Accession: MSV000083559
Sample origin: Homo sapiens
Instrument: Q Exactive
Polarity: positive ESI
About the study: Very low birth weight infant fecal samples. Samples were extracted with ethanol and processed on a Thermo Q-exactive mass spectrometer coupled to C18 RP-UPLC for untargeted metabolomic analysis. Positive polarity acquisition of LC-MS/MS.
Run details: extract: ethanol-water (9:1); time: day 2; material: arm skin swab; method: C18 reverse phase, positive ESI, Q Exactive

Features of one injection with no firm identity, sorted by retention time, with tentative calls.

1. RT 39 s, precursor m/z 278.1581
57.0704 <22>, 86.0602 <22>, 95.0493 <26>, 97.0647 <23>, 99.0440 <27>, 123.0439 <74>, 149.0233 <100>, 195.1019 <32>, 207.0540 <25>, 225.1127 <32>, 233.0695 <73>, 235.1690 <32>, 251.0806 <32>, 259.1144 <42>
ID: Tentative composition C12H24NO6+. Estimated probability 0.81.
Assigned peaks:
- 57.0704: C4H9+
- 95.0493: C6H7O+
- 97.0647: C6H9O+
- 99.0440: C5H7O2+
- 123.0439: C7H7O2+
- 149.0233: C8H5O3+
- 195.1019: C11H15O3+ loss of CH9NO3
- 225.1127: C12H17O4+ loss of 2 H2O + NH3

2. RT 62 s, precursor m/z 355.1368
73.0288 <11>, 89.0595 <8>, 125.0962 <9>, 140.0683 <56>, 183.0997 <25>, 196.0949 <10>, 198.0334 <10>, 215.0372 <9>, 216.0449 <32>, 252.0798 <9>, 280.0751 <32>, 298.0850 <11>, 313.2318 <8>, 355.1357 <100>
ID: Small ions: 89.0595 C4H9O2+, 73.0288 C3H5O2+. Formula: undetermined. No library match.

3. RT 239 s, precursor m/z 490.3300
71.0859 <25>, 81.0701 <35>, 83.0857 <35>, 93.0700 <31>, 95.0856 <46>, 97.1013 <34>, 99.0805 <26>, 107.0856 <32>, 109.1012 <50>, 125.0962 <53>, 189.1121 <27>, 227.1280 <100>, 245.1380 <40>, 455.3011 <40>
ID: Ranked ion formulas (unconfirmed): C25H49NO6P+ (score 0.52, explains 95%). The first would be C25H48NO6P as [M+H]+. Assuming C25H49NO6P+: peaks explained: 109.1012 C8H13+, 107.0856 C8H11+, 99.0805 C6H11O+, 97.1013 C7H13+, 95.0856 C7H11+, 93.0700 C7H9+, 83.0857 C6H11+, 81.0701 C6H9+, 71.0859 C5H11+. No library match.

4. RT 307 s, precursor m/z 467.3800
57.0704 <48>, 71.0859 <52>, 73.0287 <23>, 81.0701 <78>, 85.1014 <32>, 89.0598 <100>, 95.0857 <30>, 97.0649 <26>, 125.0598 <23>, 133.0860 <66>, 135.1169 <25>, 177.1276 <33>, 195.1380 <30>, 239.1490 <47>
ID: Small ions: 135.1169 C10H15+, 95.0857 C7H11+, 89.0598 C4H9O2+, 85.1014 C6H13+, 81.0701 C6H9+, 73.0287 C3H5O2+, 71.0859 C5H11+, 57.0704 C4H9+. Possible markers: 89.0598 (polyethylene glycol unit). Formula: undetermined. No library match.

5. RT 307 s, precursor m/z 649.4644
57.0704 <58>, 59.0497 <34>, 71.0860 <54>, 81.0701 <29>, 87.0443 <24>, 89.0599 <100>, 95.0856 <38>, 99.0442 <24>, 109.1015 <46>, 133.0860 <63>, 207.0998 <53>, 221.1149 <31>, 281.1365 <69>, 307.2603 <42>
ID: Small ions: 109.1015 C8H13+, 95.0856 C7H11+, 89.0599 C4H9O2+, 87.0443 C4H7O2+, 81.0701 C6H9+, 71.0860 C5H11+, 59.0497 C3H7O+, 57.0704 C4H9+. Possible markers: 89.0599 (polyethylene glycol unit). Ranked ion formulas (unconfirmed): C36H66NaO8+ (score 0.25, explains 100%). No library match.

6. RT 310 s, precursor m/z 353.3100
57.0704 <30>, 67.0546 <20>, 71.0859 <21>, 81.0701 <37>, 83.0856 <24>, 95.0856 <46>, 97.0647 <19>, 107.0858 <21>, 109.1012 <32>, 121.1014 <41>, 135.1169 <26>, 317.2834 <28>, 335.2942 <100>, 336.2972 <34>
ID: Small ions: 135.1169 C10H15+, 109.1012 C8H13+, 107.0858 C8H11+, 95.0856 C7H11+, 83.0856 C6H11+, 81.0701 C6H9+, 71.0859 C5H11+, 67.0546 C5H7+, 57.0704 C4H9+. Formula: undetermined. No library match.

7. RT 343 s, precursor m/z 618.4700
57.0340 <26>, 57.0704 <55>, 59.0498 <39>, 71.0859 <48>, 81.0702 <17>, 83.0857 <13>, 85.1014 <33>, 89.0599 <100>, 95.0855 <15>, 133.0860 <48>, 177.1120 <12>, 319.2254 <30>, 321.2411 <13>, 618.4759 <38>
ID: Small ions: 95.0855 C7H11+, 89.0599 C4H9O2+, 85.1014 C6H13+, 83.0857 C6H11+, 81.0702 C6H9+, 71.0859 C5H11+, 59.0498 C3H7O+, 57.0704 C4H9+, 57.0340 C3H5O+. Possible markers: 89.0599 (polyethylene glycol unit). Formula: undetermined. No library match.

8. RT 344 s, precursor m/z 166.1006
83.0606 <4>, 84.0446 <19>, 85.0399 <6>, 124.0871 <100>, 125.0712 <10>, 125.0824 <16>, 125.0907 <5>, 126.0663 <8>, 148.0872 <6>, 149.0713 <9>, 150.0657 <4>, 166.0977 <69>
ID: Formula: undetermined. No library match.
